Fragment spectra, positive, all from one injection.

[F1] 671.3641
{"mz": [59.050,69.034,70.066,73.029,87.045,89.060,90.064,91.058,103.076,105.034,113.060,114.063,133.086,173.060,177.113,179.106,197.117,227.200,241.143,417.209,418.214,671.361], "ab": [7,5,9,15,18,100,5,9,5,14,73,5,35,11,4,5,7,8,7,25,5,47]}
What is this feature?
Low-mass fragments fit 113.060 C6H9O2+, 89.060 C4H9O2+, 87.045 C4H7O2+, 73.029 C3H5O2+, 70.066 C4H8N+, 59.050 C3H7O+. Commonly read as 89.060 (polyethylene glycol unit), though other structures fit. Retention time: 10.6 min.

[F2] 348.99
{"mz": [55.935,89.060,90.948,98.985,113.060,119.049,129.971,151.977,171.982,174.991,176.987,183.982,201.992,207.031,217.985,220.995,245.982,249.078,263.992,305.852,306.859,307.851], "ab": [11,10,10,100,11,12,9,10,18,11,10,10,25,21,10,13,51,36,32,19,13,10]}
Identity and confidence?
Low-mass fragments fit 113.060 C6H9O2+, 89.060 C4H9O2+. Retention time: 10.6 min.

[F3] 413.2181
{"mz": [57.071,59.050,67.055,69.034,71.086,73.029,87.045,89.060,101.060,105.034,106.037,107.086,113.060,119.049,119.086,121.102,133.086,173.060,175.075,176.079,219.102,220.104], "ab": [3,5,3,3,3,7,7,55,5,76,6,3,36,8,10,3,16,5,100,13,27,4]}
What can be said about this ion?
Low-mass fragments fit 133.086 C6H13O3+, 119.086 C9H11+, 113.060 C6H9O2+, 89.060 C4H9O2+, 87.045 C4H7O2+, 73.029 C3H5O2+, 59.050 C3H7O+. Commonly read as 133.086 (polyethylene glycol unit), 89.060 (polyethylene glycol unit), though other structures fit. Retention time: 10.6 min.

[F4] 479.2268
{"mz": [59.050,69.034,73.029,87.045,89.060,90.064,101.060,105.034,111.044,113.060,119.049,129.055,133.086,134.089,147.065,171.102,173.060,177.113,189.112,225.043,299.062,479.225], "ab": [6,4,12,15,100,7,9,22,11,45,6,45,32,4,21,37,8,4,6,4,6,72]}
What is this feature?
Low-mass fragments fit 129.055 C6H9O3+, 113.060 C6H9O2+, 111.044 C6H7O2+, 101.060 C5H9O2+, 89.060 C4H9O2+, 87.045 C4H7O2+, 73.029 C3H5O2+, 59.050 C3H7O+. Commonly read as 89.060 (polyethylene glycol unit), though other structures fit. Retention time: 10.6 min.

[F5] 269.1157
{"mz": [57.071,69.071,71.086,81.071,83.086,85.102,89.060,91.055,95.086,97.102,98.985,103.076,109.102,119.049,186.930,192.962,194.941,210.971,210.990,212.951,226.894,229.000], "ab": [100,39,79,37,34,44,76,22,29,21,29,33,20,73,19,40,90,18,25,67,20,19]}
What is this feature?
Low-mass fragments fit 103.076 C5H11O2+, 95.086 C7H11+, 89.060 C4H9O2+, 85.102 C6H13+, 83.086 C6H11+, 81.071 C6H9+, 71.086 C5H11+, 69.071 C5H9+. Commonly read as 89.060 (polyethylene glycol unit), though other structures fit. Retention time: 10.6 min.

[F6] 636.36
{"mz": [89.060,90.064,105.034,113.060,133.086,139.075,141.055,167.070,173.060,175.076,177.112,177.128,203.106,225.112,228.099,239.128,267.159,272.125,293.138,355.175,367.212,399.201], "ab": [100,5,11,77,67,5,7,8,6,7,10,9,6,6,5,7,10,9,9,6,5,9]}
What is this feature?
Low-mass fragments fit 113.060 C6H9O2+, 89.060 C4H9O2+. Commonly read as 89.060 (polyethylene glycol unit), though other structures fit. Retention time: 10.6 min.

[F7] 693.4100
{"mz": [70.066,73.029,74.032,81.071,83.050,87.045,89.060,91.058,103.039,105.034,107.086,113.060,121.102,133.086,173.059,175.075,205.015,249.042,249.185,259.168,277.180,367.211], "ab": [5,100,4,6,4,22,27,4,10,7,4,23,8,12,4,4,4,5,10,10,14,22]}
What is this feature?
Low-mass fragments fit 121.102 C9H13+, 113.060 C6H9O2+, 103.039 C4H7O3+, 89.060 C4H9O2+, 87.045 C4H7O2+, 81.071 C6H9+, 73.029 C3H5O2+. Commonly read as 89.060 (polyethylene glycol unit), though other structures fit. Retention time: 10.6 min.

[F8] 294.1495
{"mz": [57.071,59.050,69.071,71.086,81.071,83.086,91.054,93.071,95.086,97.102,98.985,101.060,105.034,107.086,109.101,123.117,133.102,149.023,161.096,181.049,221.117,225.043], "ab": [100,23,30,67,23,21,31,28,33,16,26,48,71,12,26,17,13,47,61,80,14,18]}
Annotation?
Low-mass fragments fit 109.101 C8H13+, 101.060 C5H9O2+, 95.086 C7H11+, 93.071 C7H9+, 91.054 C7H7+, 71.086 C5H11+, 69.071 C5H9+, 59.050 C3H7O+. Commonly read as 91.054 (benzyl or tropylium), though other structures fit. Retention time: 10.6 min.

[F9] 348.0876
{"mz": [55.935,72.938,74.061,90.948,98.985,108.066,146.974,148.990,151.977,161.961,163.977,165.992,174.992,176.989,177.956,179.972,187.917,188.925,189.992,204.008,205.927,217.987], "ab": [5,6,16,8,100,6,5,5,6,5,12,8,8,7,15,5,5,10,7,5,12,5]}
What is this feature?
Reads as iron adduct ion (FeC14H23NO4Na+). (p = 0.78). Retention time: 10.6 min.

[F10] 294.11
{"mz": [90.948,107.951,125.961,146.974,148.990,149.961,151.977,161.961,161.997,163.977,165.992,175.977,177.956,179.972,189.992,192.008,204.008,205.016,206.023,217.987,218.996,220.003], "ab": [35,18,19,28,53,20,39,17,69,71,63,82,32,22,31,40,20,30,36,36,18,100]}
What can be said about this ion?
Reads as iron adduct ion (FeC9H24N3O4+). (p = 0.90). Retention time: 10.6 min.

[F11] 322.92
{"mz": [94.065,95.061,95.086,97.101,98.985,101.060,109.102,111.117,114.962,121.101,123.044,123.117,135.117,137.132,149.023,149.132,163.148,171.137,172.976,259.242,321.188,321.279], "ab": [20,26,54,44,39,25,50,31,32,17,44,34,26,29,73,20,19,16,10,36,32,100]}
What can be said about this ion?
Low-mass fragments fit 121.101 C9H13+, 111.117 C8H15+, 109.102 C8H13+, 101.060 C5H9O2+, 97.101 C7H13+, 95.086 C7H11+, 95.061 C5H7N2+, 94.065 C6H8N+. Retention time: 10.6 min.

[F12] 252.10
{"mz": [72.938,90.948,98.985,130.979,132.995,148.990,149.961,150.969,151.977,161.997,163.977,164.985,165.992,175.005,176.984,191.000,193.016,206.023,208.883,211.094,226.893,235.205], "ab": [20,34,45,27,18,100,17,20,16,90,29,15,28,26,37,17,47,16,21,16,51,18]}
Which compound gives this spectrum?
Reads as iron adduct ion (FeC7H22N3O3+). (p = 0.87). Retention time: 10.7 min.

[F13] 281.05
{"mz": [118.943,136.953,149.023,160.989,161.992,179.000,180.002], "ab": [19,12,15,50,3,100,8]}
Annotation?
Reads as iron adduct ion (FeC7H19N3O3S+). (p = 0.79). Retention time: 10.7 min.

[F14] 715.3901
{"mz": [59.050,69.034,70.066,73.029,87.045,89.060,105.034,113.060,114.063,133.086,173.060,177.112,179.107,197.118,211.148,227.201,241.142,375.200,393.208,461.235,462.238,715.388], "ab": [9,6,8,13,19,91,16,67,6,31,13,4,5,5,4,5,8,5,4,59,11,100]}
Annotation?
Low-mass fragments fit 133.086 C6H13O3+, 113.060 C6H9O2+, 89.060 C4H9O2+, 87.045 C4H7O2+, 73.029 C3H5O2+, 70.066 C4H8N+, 69.034 C4H5O+, 59.050 C3H7O+. Commonly read as 133.086 (polyethylene glycol unit), 89.060 (polyethylene glycol unit), though other structures fit. Retention time: 10.7 min.

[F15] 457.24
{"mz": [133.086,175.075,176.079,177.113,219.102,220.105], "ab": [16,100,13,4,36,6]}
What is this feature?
No annotation. Retention time: 10.7 min.

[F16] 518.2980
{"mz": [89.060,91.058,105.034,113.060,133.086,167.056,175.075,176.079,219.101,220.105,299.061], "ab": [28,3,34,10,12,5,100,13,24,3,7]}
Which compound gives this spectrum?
Low-mass fragments fit 113.060 C6H9O2+, 89.060 C4H9O2+. Commonly read as 89.060 (polyethylene glycol unit), though other structures fit. Retention time: 10.7 min.

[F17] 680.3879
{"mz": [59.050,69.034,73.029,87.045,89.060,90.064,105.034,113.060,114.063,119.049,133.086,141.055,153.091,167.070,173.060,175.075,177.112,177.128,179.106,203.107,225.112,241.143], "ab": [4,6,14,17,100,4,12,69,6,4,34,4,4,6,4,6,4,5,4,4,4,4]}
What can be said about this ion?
Low-mass fragments fit 113.060 C6H9O2+, 89.060 C4H9O2+, 87.045 C4H7O2+, 73.029 C3H5O2+, 69.034 C4H5O+. Commonly read as 89.060 (polyethylene glycol unit), though other structures fit. Retention time: 10.7 min.

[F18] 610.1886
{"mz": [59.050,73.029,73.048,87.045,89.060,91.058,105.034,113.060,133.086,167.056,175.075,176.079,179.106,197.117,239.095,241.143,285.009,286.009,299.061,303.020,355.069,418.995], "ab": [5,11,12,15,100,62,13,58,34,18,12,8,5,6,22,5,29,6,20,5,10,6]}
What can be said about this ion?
Low-mass fragments fit 113.060 C6H9O2+, 89.060 C4H9O2+, 87.045 C4H7O2+, 73.029 C3H5O2+, 59.050 C3H7O+. Commonly read as 89.060 (polyethylene glycol unit), though other structures fit. Retention time: 10.7 min.

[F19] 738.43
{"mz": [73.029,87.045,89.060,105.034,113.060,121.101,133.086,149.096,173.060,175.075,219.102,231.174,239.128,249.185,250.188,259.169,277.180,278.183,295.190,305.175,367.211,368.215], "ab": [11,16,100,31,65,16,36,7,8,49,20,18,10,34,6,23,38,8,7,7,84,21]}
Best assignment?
Low-mass fragments fit 121.101 C9H13+, 113.060 C6H9O2+, 89.060 C4H9O2+, 87.045 C4H7O2+, 73.029 C3H5O2+. Commonly read as 89.060 (polyethylene glycol unit), though other structures fit. Retention time: 10.7 min.

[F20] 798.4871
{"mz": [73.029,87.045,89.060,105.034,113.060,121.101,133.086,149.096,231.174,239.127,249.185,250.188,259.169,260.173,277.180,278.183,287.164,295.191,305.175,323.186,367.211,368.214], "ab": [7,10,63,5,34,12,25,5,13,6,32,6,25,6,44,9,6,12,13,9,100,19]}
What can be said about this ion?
Low-mass fragments fit 133.086 C6H13O3+, 121.101 C9H13+, 113.060 C6H9O2+, 89.060 C4H9O2+, 87.045 C4H7O2+, 73.029 C3H5O2+. Commonly read as 133.086 (polyethylene glycol unit), 89.060 (polyethylene glycol unit), though other structures fit. Retention time: 10.7 min.

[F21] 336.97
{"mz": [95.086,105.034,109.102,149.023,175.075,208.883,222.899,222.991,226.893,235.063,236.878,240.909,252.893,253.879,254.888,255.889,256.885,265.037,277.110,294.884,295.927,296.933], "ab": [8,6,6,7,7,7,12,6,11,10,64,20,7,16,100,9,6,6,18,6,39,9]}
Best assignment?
Reads as inorganic or metal-containing ion. A better scan would help confirm this. (p = 0.78). Retention time: 10.7 min.

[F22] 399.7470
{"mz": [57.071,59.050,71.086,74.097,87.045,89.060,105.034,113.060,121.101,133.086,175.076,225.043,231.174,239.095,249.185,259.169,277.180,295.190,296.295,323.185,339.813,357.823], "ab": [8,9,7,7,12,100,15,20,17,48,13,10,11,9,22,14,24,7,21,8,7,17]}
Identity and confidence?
Low-mass fragments fit 133.086 C6H13O3+, 121.101 C9H13+, 113.060 C6H9O2+, 89.060 C4H9O2+, 87.045 C4H7O2+, 74.097 C4H12N+, 71.086 C5H11+, 59.050 C3H7O+. Commonly read as 133.086 (polyethylene glycol unit), 89.060 (polyethylene glycol unit), though other structures fit. Retention time: 10.7 min.

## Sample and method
Organism: Theonella swinhoei
Acquired on: Q Exactive
Study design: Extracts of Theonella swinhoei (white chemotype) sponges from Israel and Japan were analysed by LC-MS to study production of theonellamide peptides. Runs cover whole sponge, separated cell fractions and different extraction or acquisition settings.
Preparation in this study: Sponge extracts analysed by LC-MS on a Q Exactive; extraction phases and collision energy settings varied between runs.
Dataset: Theonella swinhoei (white chemotype)
